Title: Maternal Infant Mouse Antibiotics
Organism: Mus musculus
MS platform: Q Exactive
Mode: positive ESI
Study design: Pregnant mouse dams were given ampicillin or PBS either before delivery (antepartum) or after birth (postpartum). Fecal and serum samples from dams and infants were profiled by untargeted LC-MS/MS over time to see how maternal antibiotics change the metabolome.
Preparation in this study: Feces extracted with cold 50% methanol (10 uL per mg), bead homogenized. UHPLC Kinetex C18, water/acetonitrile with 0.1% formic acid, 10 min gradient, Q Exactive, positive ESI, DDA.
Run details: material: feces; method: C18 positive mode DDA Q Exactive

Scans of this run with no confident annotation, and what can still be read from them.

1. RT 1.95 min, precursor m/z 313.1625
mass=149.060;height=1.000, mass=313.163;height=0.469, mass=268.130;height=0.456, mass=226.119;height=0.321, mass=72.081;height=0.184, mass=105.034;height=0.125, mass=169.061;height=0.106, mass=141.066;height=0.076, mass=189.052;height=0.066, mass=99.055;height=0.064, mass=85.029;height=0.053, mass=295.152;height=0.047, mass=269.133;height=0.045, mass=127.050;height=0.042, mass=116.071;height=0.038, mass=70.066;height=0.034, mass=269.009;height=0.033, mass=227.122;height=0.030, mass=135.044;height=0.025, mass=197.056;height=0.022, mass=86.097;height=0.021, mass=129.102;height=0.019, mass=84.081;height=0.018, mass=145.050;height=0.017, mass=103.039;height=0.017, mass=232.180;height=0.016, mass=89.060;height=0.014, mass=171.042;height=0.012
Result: Candidate ion formulas, none certain: C12H21N6O4+ (score 0.88, explains 87%). If right, neutral C12H20N6O4, [M+H]+. If C12H21N6O4+: fragments: 295.152 C12H19N6O3+, 226.119 C10H16N3O3+, 169.061 C7H9N2O3+, 141.066 C6H9N2O2+, 127.050 C5H7N2O2+, 105.034 C7H5O+, 99.055 C4H7N2O+, 85.029 C4H5O2+, 72.081 C4H10N+. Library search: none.

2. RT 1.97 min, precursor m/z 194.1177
mass=194.118;height=1.000 = C11H16NO2+ precursor, mass=135.044;height=0.515 = C8H7O2+ (loss of C3H9N), mass=58.066;height=0.197 = C3H8N+, mass=89.060;height=0.087, mass=136.048;height=0.079, mass=59.050;height=0.054 = C3H7O+, mass=106.065;height=0.049 = C7H8N+ (loss of C4H8O2), mass=126.972;height=0.046, mass=73.029;height=0.045 = C3H5O2+, mass=131.951;height=0.044, mass=152.071;height=0.038 = C8H10NO2+ (loss of C3H6), mass=133.086;height=0.036, mass=91.054;height=0.034 = C7H7+, mass=93.070;height=0.032 = C7H9+, mass=172.978;height=0.028, mass=133.101;height=0.028 = C10H13+ (loss of CH3NO2), mass=131.086;height=0.028 = C10H11+ (loss of CH5NO2), mass=135.117;height=0.027 = C10H15+ (loss of CHNO2), mass=149.962;height=0.027, mass=125.964;height=0.026, mass=83.930;height=0.025, mass=107.049;height=0.024 = C7H7O+ (loss of C4H9NO), mass=149.060;height=0.024 = C9H9O2+ (loss of C2H7N), mass=121.065;height=0.024 = C8H9O+ (loss of C3H7NO), mass=177.054;height=0.022, mass=105.070;height=0.021 = C8H9+ (loss of C3H7NO2), mass=95.049;height=0.020, mass=85.945;height=0.019
Result: Best ion formula, uncertain: C11H16NO2+. Estimated probability 0.66.
Ranked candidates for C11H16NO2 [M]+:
(3-carboxyphenyl)methyl-trimethylazanium, C[N+](C)(C)Cc1cccc(C(=O)O)c1 (36%)
(4-carboxyphenyl)methyl-trimethylazanium, C[N+](C)(C)Cc1ccc(C(=O)O)cc1 (5%)
not listed (59%)

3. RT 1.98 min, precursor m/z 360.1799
mass=163.076;height=1.000 = C10H11O2+, mass=105.034;height=0.444 = C7H5O+, mass=72.081;height=0.241, mass=86.097;height=0.240, mass=118.086;height=0.218, mass=164.034;height=0.207 = C8H6NO3+, mass=268.129;height=0.186, mass=197.129;height=0.145, mass=196.145;height=0.131, mass=164.079;height=0.101, mass=132.102;height=0.094, mass=183.113;height=0.085, mass=201.123;height=0.070, mass=84.045;height=0.069, mass=70.065;height=0.068, mass=224.139;height=0.062, mass=106.037;height=0.058, mass=341.219;height=0.056, mass=226.119;height=0.055, mass=158.097;height=0.048 = C11H12N+, mass=214.155;height=0.048, mass=83.061;height=0.044, mass=141.066;height=0.043, mass=269.133;height=0.041, mass=129.066;height=0.034, mass=182.045;height=0.033, mass=198.132;height=0.029, mass=116.071;height=0.027
Result: The ion is C20H26NO5+. This scan alone may not settle the call. Estimated probability 0.92.

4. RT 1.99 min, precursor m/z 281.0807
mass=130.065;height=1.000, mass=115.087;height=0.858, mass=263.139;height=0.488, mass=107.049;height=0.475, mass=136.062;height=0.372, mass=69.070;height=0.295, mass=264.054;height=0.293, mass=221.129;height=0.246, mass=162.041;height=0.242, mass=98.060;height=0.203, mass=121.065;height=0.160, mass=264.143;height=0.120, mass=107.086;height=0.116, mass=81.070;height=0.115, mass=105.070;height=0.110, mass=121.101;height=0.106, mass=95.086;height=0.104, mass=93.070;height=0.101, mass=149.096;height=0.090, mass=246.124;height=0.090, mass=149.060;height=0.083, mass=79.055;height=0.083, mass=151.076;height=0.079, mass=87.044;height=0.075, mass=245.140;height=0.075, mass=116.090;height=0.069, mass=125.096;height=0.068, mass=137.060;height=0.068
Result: Precursor loses NH3 to 264.054. Low-mass fragments fit 162.041 C6H4N5O+, 136.062 C5H6N5+, 130.065 C9H8N+, 125.096 C8H13O+, 121.101 C9H13+, 115.087 C5H11N2O+, 107.086 C8H11+, 107.049 C7H7O+, 98.060 C5H8NO+, 95.086 C7H11+, 93.070 C7H9+, 87.044 C4H7O2+, 81.070 C6H9+, 79.055 C6H7+, 69.070 C5H9+. Formula: undetermined. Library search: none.

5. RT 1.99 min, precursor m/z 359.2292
mass=163.076;height=1.000 = C10H11O2+, mass=105.034;height=0.354 = C7H5O+, mass=118.086;height=0.256 = C5H12NO2+, mass=72.081;height=0.255 = C4H10N+, mass=268.129;height=0.222, mass=86.097;height=0.197 = C5H12N+, mass=196.145;height=0.188 = C10H18N3O+, mass=197.129;height=0.121 = C10H17N2O2+, mass=341.219;height=0.102 = C16H29N4O4+ (loss of H2O), mass=164.034;height=0.070 = C8H6NO3+, mass=70.066;height=0.069 = C4H8N+, mass=158.097;height=0.068 = C11H12N+, mass=132.102;height=0.066 = C6H14NO2+, mass=183.113;height=0.064 = C9H15N2O2+, mass=214.155;height=0.062 = C10H20N3O2+, mass=224.140;height=0.062 = C11H18N3O2+, mass=84.045;height=0.061 = C4H6NO+, mass=201.123;height=0.052 = C9H17N2O3+, mass=141.066;height=0.048 = C6H9N2O2+, mass=83.061;height=0.042 = C4H7N2+, mass=164.079;height=0.040, mass=226.119;height=0.037, mass=116.071;height=0.034, mass=269.133;height=0.033, mass=129.066;height=0.030, mass=182.045;height=0.030, mass=296.124;height=0.028, mass=84.081;height=0.026
Result: [M+H]+ of C16H30N4O5; a weak lead is Gln-Leu-Val, CC(C)CC(NC(=O)C(N)CCC(N)=O)C(=O)NC(C(=O)O)C(C)C or something close to it. Estimated probability 0.50.

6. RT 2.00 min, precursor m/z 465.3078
mass=100.076;height=1.000 = C5H10NO+, mass=130.086;height=0.392 = C6H12NO2+, mass=465.308;height=0.392 = C24H41N4O5+ precursor, mass=171.149;height=0.230 = C9H19N2O+, mass=201.160;height=0.103 = C10H21N2O2+, mass=70.065;height=0.054 = C4H8N+, mass=101.079;height=0.049, mass=172.153;height=0.042, mass=220.133;height=0.042 = C13H18NO2+, mass=86.097;height=0.038, mass=72.081;height=0.037, mass=129.102;height=0.036, mass=317.254;height=0.033, mass=112.076;height=0.030, mass=349.210;height=0.029, mass=112.113;height=0.029, mass=84.081;height=0.027, mass=229.229;height=0.026, mass=72.045;height=0.025, mass=225.890;height=0.024, mass=424.492;height=0.023, mass=363.986;height=0.022, mass=126.834;height=0.022, mass=202.215;height=0.022, mass=110.071;height=0.021, mass=115.088;height=0.021, mass=131.089;height=0.021, mass=167.908;height=0.021
Result: Likely formula C24H40N4O5 ([M+H]+, ion C24H41N4O5+). Estimated probability 0.75.
Ranked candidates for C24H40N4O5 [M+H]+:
CC(=O)NCCCNCCCCN(CCCNC(=O)C(C)O)C(=O)CCc1ccc(O)cc1 (in silico) (11%)
not listed (89%)

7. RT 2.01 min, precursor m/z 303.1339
mass=143.118;height=1.000, mass=285.124;height=0.929 = C16H17N2O3+ (loss of H2O), mass=195.092;height=0.662 = C13H11N2+, mass=303.134;height=0.570 = C16H19N2O4+ precursor, mass=72.081;height=0.545 = C4H10N+, mass=144.102;height=0.495 = C7H14NO2+, mass=171.113;height=0.340 = C8H15N2O2+, mass=86.097;height=0.197 = C5H12N+, mass=286.127;height=0.155, mass=132.102;height=0.105 = C6H14NO2+, mass=111.117;height=0.093 = C8H15+, mass=158.097;height=0.090 = C11H12N+, mass=144.121;height=0.089, mass=98.097;height=0.089 = C6H12N+, mass=163.076;height=0.087 = C10H11O2+, mass=196.096;height=0.083, mass=151.112;height=0.072 = C10H15O+, mass=223.028;height=0.058, mass=244.028;height=0.058, mass=109.065;height=0.057 = C7H9O+, mass=70.065;height=0.055 = C4H8N+, mass=69.070;height=0.051 = C5H9+, mass=123.044;height=0.051 = C7H7O2+, mass=73.084;height=0.050, mass=95.086;height=0.048 = C7H11+, mass=81.070;height=0.046 = C6H9+, mass=207.092;height=0.045 = C14H11N2+ (loss of C2H8O4), mass=158.118;height=0.045
Result: The ion is C16H19N2O4+. Estimated probability 0.96.

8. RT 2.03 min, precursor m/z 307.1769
mass=162.055;height=1.000 = C9H8NO2+, mass=157.076;height=0.754 = C10H9N2+, mass=70.066;height=0.751 = C4H8N+, mass=158.060;height=0.583 = C10H8NO+, mass=175.087;height=0.489 = C10H11N2O+, mass=83.049;height=0.464 = C5H7O+, mass=146.060;height=0.384 = C9H8NO+, mass=130.065;height=0.338 = C9H8N+, mass=112.087;height=0.294 = C5H10N3+, mass=261.087;height=0.278, mass=121.065;height=0.254 = C8H9O+, mass=190.050;height=0.184 = C10H8NO3+, mass=84.081;height=0.178 = C5H10N+, mass=290.102;height=0.175, mass=307.178;height=0.165 = C15H23N4O3+ precursor, mass=208.060;height=0.154, mass=204.102;height=0.148 = C12H14NO2+, mass=86.097;height=0.147 = C5H12N+, mass=130.050;height=0.144 = C5H8NO3+, mass=203.082;height=0.140 = C11H11N2O2+, mass=158.080;height=0.099, mass=69.034;height=0.098 = C4H5O+, mass=243.077;height=0.097, mass=221.092;height=0.097 = C11H13N2O3+ (loss of C4H10N2), mass=263.103;height=0.093, mass=101.060;height=0.093 = C5H9O2+, mass=81.034;height=0.079 = C5H5O+, mass=159.064;height=0.072
Result: Best ion formula, uncertain: C15H23N4O3+. This scan alone may not settle the call. Estimated probability 0.71.

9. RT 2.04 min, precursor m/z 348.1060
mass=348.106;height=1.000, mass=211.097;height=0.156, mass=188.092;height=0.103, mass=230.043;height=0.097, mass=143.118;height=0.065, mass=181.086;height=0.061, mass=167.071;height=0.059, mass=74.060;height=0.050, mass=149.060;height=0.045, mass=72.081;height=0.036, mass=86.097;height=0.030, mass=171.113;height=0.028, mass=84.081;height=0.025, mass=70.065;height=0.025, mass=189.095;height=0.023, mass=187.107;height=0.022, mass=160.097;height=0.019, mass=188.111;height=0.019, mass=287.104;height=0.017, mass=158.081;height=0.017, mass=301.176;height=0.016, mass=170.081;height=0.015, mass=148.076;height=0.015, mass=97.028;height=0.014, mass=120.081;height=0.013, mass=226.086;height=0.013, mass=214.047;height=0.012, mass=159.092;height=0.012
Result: Low-mass fragments fit 171.113 C8H15N2O2+, 170.081 C8H12NO3+, 167.071 C9H11O3+, 160.097 C7H14NO3+, 159.092 C10H11N2+, 158.081 C7H12NO3+, 143.118 C7H15N2O+, 120.081 C8H10N+, 97.028 C5H5O2+, 86.097 C5H12N+, 84.081 C5H10N+, 74.060 C3H8NO+, 72.081 C4H10N+, 70.065 C4H8N+. Formula: undetermined. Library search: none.

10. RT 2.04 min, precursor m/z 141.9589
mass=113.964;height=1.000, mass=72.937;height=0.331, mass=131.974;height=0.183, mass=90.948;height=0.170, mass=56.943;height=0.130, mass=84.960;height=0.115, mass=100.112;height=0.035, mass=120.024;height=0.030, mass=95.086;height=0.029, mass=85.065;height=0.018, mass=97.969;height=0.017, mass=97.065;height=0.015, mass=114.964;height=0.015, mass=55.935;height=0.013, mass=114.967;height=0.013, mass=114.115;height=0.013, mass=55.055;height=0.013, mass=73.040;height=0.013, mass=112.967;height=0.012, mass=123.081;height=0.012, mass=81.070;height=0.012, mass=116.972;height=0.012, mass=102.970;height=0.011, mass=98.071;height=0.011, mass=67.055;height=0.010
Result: Likely inorganic or metal-containing ion. Estimated probability 0.80.

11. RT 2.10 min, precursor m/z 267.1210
mass=267.121;height=1.000 = C12H20NaO5+ precursor, mass=147.044;height=0.757 = C9H7O2+, mass=137.060;height=0.406 = C8H9O2+, mass=121.065;height=0.300 = C8H9O+, mass=105.034;height=0.278 = C7H5O+, mass=90.055;height=0.263, mass=163.076;height=0.255 = C10H11O2+, mass=249.111;height=0.132 = C12H18NaO4+ (loss of H2O), mass=87.044;height=0.131 = C4H7O2+, mass=250.108;height=0.122, mass=179.070;height=0.105 = C10H11O3+ (loss of C2H9NaO2), mass=104.107;height=0.096, mass=123.044;height=0.082 = C7H7O2+, mass=148.048;height=0.080, mass=81.070;height=0.068 = C6H9+, mass=86.097;height=0.065, mass=109.065;height=0.060 = C7H9O+, mass=107.086;height=0.056 = C8H11+, mass=74.097;height=0.054, mass=125.060;height=0.050 = C7H9O2+, mass=105.070;height=0.050 = C8H9+, mass=69.070;height=0.048 = C5H9+, mass=226.108;height=0.047, mass=83.049;height=0.044 = C5H7O+, mass=222.077;height=0.044, mass=146.060;height=0.044, mass=224.038;height=0.043, mass=259.260;height=0.042
Result: Best ion formula, uncertain: C12H20NaO5+. This ion alone may not settle the call. Estimated probability 0.60.

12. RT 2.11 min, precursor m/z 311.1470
mass=85.029;height=1.000 = C4H5O2+, mass=137.060;height=0.886 = C8H9O2+, mass=311.147;height=0.611 = C14H24NaO6+ precursor, mass=115.087;height=0.477, mass=293.150;height=0.361, mass=149.060;height=0.251 = C9H9O2+, mass=98.060;height=0.221, mass=134.081;height=0.182, mass=138.063;height=0.135, mass=60.081;height=0.121, mass=72.081;height=0.111, mass=121.065;height=0.101 = C8H9O+, mass=179.070;height=0.100, mass=294.153;height=0.099, mass=152.071;height=0.096, mass=70.066;height=0.087, mass=86.032;height=0.073, mass=188.092;height=0.070, mass=251.092;height=0.067, mass=71.049;height=0.058 = C4H7O+, mass=150.063;height=0.055, mass=88.076;height=0.053, mass=116.071;height=0.049, mass=294.135;height=0.045, mass=266.139;height=0.044, mass=84.081;height=0.040, mass=151.087;height=0.039, mass=144.102;height=0.039
Result: Best ion formula, uncertain: C14H24NaO6+. This ion alone may not settle the call. Estimated probability 0.56.

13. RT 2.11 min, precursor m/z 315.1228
mass=149.060;height=1.000 = C9H9O2+ (*CCOC(=O)c1ccccc1), mass=105.034;height=0.136 = C7H5O+ benzoyl, mass=86.097;height=0.095, mass=150.063;height=0.085, mass=185.165;height=0.049, mass=72.081;height=0.033, mass=70.065;height=0.026, mass=84.081;height=0.020, mass=299.103;height=0.016, mass=165.091;height=0.015, mass=181.123;height=0.015, mass=179.045;height=0.015, mass=116.071;height=0.014, mass=227.038;height=0.014, mass=201.124;height=0.013, mass=106.037;height=0.013, mass=250.039;height=0.012, mass=268.050;height=0.011, mass=87.044;height=0.011
Result: [M+H]+ of C18H18O5, probably Diethylene glycol dibenzoate, O=C(OCCOCCOC(=O)c1ccccc1)c1ccccc1. This scan alone may not settle the call. Estimated probability 0.81.
Ranked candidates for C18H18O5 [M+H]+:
Diethylene glycol dibenzoate, O=C(OCCOCCOC(=O)c1ccccc1)c1ccccc1 (81%)
not listed (19%)

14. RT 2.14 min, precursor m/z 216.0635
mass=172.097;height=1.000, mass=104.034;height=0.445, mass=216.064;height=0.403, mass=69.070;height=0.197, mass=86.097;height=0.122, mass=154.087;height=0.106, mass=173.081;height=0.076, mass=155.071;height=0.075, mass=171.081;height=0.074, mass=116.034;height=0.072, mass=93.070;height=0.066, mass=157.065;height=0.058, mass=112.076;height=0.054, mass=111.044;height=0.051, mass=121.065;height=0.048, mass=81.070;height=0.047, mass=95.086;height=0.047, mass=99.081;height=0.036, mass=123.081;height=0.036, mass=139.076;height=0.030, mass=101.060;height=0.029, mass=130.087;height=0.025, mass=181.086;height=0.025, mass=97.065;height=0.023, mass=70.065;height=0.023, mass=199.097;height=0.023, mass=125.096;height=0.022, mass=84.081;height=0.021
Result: The ion is C10H11NNaO3+. This ion alone may not settle the call. Much of the strong signal is not assigned to this ion.

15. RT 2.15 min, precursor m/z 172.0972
mass=86.097;height=1.000 = C5H12N+ (loss of C3H2O3), mass=69.070;height=0.981 = C5H9+, mass=144.081;height=0.942, mass=104.034;height=0.653 = C3H6NO3+ (loss of C5H8), mass=100.112;height=0.611 = C6H14N+ (loss of C2O3), mass=172.097;height=0.481 = C8H14NO3+ precursor, mass=111.080;height=0.419 = C7H11O+ (loss of CH3NO2), mass=97.065;height=0.395 = C6H9O+ (loss of C2H5NO2), mass=125.096;height=0.371, mass=83.086;height=0.361 = C6H11+ (loss of C2H3NO3), mass=55.055;height=0.302 = C4H7+, mass=107.086;height=0.290, mass=93.070;height=0.281 = C7H9+ (loss of CH5NO3), mass=71.050;height=0.279 = C4H7O+, mass=95.086;height=0.274 = C7H11+ (loss of CH3NO3), mass=109.101;height=0.273, mass=128.107;height=0.258 = C7H14NO+ (loss of CO2), mass=84.960;height=0.207, mass=148.977;height=0.170, mass=154.086;height=0.168 = C8H12NO2+ (loss of H2O), mass=130.967;height=0.165, mass=116.034;height=0.154 = C4H6NO3+ (loss of C4H8), mass=67.055;height=0.153 = C5H7+, mass=81.070;height=0.147 = C6H9+ (loss of C2H5NO3), mass=112.076;height=0.141 = C6H10NO+ (loss of C2H4O2), mass=132.102;height=0.123, mass=72.045;height=0.123 = C3H6NO+, mass=153.091;height=0.120
Result: Likely formula C8H13NO3 ([M+H]+, ion C8H14NO3+). Estimated probability 0.83.

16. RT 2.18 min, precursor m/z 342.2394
mass=163.076;height=1.000 = C10H11O2+, mass=86.097;height=0.842 = C5H12N+, mass=105.034;height=0.602 = C7H5O+, mass=116.071;height=0.586 = C5H10NO2+, mass=199.181;height=0.431 = C11H23N2O+, mass=89.060;height=0.142, mass=70.065;height=0.135 = C4H8N+, mass=227.176;height=0.125 = C12H23N2O2+, mass=164.079;height=0.095, mass=133.086;height=0.085, mass=121.065;height=0.066 = C8H9O+, mass=327.201;height=0.065, mass=200.184;height=0.061, mass=72.081;height=0.056 = C4H10N+, mass=168.102;height=0.055 = C9H14NO2+, mass=246.074;height=0.052, mass=85.029;height=0.049 = C4H5O2+, mass=87.100;height=0.046, mass=294.047;height=0.045, mass=181.049;height=0.039, mass=306.048;height=0.037, mass=300.209;height=0.029, mass=137.060;height=0.028, mass=117.074;height=0.027, mass=247.052;height=0.024, mass=228.179;height=0.023, mass=106.037;height=0.022, mass=155.070;height=0.021
Result: [M+H]+ of C17H31N3O4; a weak lead is Ile-Ile-Pro, CCC(C)C(N)C(=O)NC(C(=O)N1CCCC1C(=O)O)C(C)CC or something close to it. Estimated probability 0.52.
Ranked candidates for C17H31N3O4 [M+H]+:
Ile-Ile-Pro, CCC(C)C(N)C(=O)NC(C(=O)N1CCCC1C(=O)O)C(C)CC (6%)
Ile-Leu-Pro, CCC(C)C(N)C(=O)NC(CC(C)C)C(=O)N1CCCC1C(=O)O (4%)
not listed (90%)

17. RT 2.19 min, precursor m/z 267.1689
mass=267.168;height=1.000 = C12H24N2NaO3+ precursor, mass=90.091;height=0.882 = C4H12NO+, mass=137.060;height=0.862 = C8H9O2+, mass=94.065;height=0.590 = C6H8N+, mass=193.134;height=0.537 = C11H17N2O+ (loss of CH7NaO2), mass=72.081;height=0.442 = C4H10N+, mass=250.144;height=0.308, mass=154.084;height=0.293 = C6H13NNaO2+, mass=84.081;height=0.288 = C5H10N+, mass=163.075;height=0.270, mass=105.034;height=0.263 = C7H5O+, mass=233.153;height=0.231, mass=147.044;height=0.229, mass=73.065;height=0.208 = C4H9O+, mass=107.086;height=0.188 = C8H11+, mass=150.055;height=0.180, mass=136.076;height=0.173 = C8H10NO+, mass=95.086;height=0.162 = C7H11+, mass=122.060;height=0.160 = C7H8NO+, mass=175.112;height=0.154 = C12H15O+ (loss of H9N2NaO2), mass=135.081;height=0.154 = C9H11O+, mass=121.065;height=0.149 = C8H9O+, mass=81.070;height=0.146 = C6H9+, mass=133.101;height=0.145 = C10H13+, mass=151.112;height=0.140 = C10H15O+, mass=154.048;height=0.139 = C5H9NNaO3+, mass=223.144;height=0.139, mass=239.140;height=0.128
Result: Best ion formula, uncertain: C12H24N2NaO3+. This ion alone may not settle the call. Estimated probability 0.79.

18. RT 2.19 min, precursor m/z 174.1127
mass=86.097;height=1.000 = C5H12N+ (loss of C3H4O3), mass=128.107;height=0.449 = C7H14NO+ (loss of CH2O2), mass=132.102;height=0.160 = C6H14NO2+ (loss of C2H2O), mass=87.100;height=0.064, mass=129.111;height=0.044, mass=69.070;height=0.032, mass=130.065;height=0.025, mass=131.086;height=0.020, mass=158.060;height=0.014, mass=95.086;height=0.014, mass=97.065;height=0.012
Result: [M+H]+ of C8H15NO3; a weak lead is N-acetyl-l-leucine, CC(=O)NC(CC(C)C)C(=O)O or something close to it. Likely class: Carboxylic acids and derivatives. Estimated probability 0.63.
Ranked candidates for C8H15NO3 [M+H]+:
N-acetyl-l-leucine, CC(=O)NC(CC(C)C)C(=O)O (63%)
N-Acetyl-allo-isoleucine, CCC(C)C(NC(C)=O)C(=O)O (6%)
N-acetyl-d-norleucine, CCCCC(NC(C)=O)C(=O)O (6%)
not listed (25%)

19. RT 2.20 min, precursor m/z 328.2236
mass=70.066;height=1.000 = C4H8N+, mass=215.139;height=0.755 = C10H19N2O3+, mass=183.149;height=0.268 = C10H19N2O+, mass=86.097;height=0.230 = C5H12N+, mass=169.134;height=0.192 = C9H17N2O+, mass=123.044;height=0.178 = C7H7O2+, mass=211.144;height=0.174 = C11H19N2O2+, mass=328.224;height=0.155 = C16H30N3O4+ precursor, mass=72.081;height=0.150 = C4H10N+, mass=197.129;height=0.074 = C10H17N2O2+, mass=118.086;height=0.070 = C5H12NO2+, mass=216.143;height=0.068, mass=277.110;height=0.047, mass=85.029;height=0.044 = C4H5O2+, mass=231.171;height=0.041 = C11H23N2O3+ (loss of C5H7NO), mass=185.128;height=0.040, mass=71.069;height=0.039, mass=293.150;height=0.037, mass=229.155;height=0.034, mass=84.081;height=0.030, mass=137.024;height=0.028, mass=98.060;height=0.026, mass=152.071;height=0.026, mass=116.071;height=0.025, mass=149.060;height=0.025, mass=81.070;height=0.024, mass=84.045;height=0.022, mass=211.108;height=0.021
Result: [M+H]+ of C16H29N3O4; a weak lead is CCC(C)C(NC(=O)C1CCCN1C(=O)C(N)C(C)C)C(=O)O or something close to it. Estimated probability 0.52.
Ranked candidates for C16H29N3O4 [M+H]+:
Ile-Pro-Val, CCC(C)C(N)C(=O)N1CCCC1C(=O)NC(C(=O)O)C(C)C (28%)
Leu-Pro-Val, CC(C)CC(N)C(=O)N1CCCC1C(=O)NC(C(=O)O)C(C)C (10%)
CCC(C)C(NC(=O)C1CCCN1C(=O)C(N)C(C)C)C(=O)O (3%)
not listed (59%)
